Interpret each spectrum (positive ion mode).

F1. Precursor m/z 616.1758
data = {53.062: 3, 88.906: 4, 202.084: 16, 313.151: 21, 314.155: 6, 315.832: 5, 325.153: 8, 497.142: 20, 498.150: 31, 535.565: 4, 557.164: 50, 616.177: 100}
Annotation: Ranked ion formulas (unconfirmed): C40H26NO6+ 0.11. Retention 368 s.

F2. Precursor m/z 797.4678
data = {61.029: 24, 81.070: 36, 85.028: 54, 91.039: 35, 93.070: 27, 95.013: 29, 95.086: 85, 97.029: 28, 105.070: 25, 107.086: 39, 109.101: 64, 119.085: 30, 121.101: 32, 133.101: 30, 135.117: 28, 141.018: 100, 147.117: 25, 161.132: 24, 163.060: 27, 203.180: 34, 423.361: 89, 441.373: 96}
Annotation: Tentatively Soyasaponin III, CC1(C)CC(O)C2(C)CCC3(C)C(=CCC4C5(C)CCC(OC6OC(C(=O)O)C(O)C(O)C6OC6OC(CO)C(O)C(O)C6O)C(C)(CO)C5CCC43C)C2C1 or a related isomer (C42H68O14, [M+H]+). Retention 370 s.
Candidates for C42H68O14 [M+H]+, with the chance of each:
Soyasaponin III, CC1(C)CC(O)C2(C)CCC3(C)C(=CCC4C5(C)CCC(OC6OC(C(=O)O)C(O)C(O)C6OC6OC(CO)C(O)C(O)C6O)C(C)(CO)C5CCC43C)C2C1 (29%)
not listed (71%)
Peak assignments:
61.029: C2H5O2+
81.070: C6H9+
85.028: C4H5O2+
91.039: C3H7O3+
93.070: C7H9+
95.013: C5H3O2+
95.086: C7H11+
97.029: C5H5O2+
105.070: C8H9+
107.086: C8H11+
109.101: C8H13+
119.085: C9H11+
121.101: C9H13+
133.101: C10H13+
135.117: C10H15+
141.018: C6H5O4+
147.117: C11H15+
161.132: C12H17+
163.060: C6H11O5+
203.180: C15H23+
423.361: C30H47O+
441.373: C30H49O2+

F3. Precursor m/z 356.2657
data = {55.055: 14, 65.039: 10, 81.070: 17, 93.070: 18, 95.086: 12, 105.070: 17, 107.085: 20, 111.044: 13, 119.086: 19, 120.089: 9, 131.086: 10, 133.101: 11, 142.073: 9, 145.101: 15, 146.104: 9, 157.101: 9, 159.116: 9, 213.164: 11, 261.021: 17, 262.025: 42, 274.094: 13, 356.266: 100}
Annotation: Composition C24H35O2+; not identified further. Likely class: Steroids and steroid derivatives. What was isolated is the M+1 isotope of that ion. Retention 369 s.

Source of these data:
Species: Mus musculus
Acquired on: Q Exactive
Extract: 70% methanol
Material: cecum
Data set: BAAT knockout mouse metabolome
